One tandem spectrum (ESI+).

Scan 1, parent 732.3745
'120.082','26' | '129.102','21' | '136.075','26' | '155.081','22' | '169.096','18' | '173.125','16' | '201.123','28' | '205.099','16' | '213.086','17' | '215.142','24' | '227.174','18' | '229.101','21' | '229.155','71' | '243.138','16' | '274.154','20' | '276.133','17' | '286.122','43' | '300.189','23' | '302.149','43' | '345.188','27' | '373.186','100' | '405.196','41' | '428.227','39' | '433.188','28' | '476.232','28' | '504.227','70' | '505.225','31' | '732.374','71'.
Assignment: No confident formula. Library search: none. Elutes at 4.9 min.

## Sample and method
Organism: Mus musculus
MS platform: maXis
Study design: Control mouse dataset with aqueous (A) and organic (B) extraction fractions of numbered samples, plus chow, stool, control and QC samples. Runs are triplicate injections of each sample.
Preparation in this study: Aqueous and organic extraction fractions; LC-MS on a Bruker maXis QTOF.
Extract: aqueous
Dataset: Mouse dataset
Accession: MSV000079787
